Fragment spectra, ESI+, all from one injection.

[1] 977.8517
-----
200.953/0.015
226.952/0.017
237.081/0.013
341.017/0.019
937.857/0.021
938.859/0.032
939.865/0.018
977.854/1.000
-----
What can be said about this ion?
Reads as siloxane background ion. This scan alone may not settle the call. RT = 906 s

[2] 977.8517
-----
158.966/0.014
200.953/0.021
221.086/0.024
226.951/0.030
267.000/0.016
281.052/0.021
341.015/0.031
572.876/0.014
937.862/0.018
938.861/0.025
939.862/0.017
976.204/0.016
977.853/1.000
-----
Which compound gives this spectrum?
Reads as siloxane background ion. This scan alone may not settle the call. RT = 911 s

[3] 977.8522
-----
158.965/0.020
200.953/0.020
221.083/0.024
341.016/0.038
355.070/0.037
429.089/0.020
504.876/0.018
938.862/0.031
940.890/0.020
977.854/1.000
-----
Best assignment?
Reads as siloxane background ion. This scan alone may not settle the call. RT = 840 s

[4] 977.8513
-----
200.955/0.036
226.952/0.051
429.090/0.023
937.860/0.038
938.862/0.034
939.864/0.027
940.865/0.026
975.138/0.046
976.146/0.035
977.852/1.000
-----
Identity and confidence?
Reads as siloxane background ion. This scan alone may not settle the call. RT = 801 s

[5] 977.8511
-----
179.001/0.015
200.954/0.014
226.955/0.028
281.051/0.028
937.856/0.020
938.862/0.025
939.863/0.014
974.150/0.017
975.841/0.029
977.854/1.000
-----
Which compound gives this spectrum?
Reads as siloxane background ion. This scan alone may not settle the call. RT = 901 s

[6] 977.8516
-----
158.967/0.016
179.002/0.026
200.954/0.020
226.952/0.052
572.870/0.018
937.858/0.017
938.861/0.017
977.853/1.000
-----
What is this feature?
Reads as siloxane background ion. This scan alone may not settle the call. RT = 862 s

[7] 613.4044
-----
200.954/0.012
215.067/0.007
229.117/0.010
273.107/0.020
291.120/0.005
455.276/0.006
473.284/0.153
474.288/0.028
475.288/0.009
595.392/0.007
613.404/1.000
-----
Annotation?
Formula candidates: C32H57N2O9+ 0.59; C30H58N2NaO9+ 0.09. Top candidate: [M+H]+ of C32H56N2O9. Assuming C32H57N2O9+: assigned ions: 595.392 C32H55N2O8+, 473.284 C23H41N2O8+, 455.276 C23H39N2O7+, 273.107 C11H17N2O6+, 229.117 C10H17N2O4+, 215.067 C8H11N2O5+. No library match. RT = 772 s

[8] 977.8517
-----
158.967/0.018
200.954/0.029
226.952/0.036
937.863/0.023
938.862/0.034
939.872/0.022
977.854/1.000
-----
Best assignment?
Reads as siloxane background ion. This scan alone may not settle the call. RT = 859 s

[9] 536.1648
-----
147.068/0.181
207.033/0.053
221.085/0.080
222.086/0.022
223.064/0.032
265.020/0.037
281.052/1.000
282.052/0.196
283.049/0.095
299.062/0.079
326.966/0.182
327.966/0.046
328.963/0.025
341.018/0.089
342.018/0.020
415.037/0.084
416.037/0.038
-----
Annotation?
Reads as siloxane background ion. RT = 837 s

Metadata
Organism or sample type: Streptomyces
Instrument: Bruker maXis ESI Quadrupole TOF
Study design: Extracts of many Streptomyces strains, mostly insect-associated, were profiled by untargeted LC-MS metabolomics to compare chemical diversity. Each run is a different strain grown on agar, so the design is a strain survey without defined replicate groups.
Extract: methanol, solid phase extraction
Medium: YPM agar
Material: agar culture extract
Keywords: Streptomyces, Insect-associated
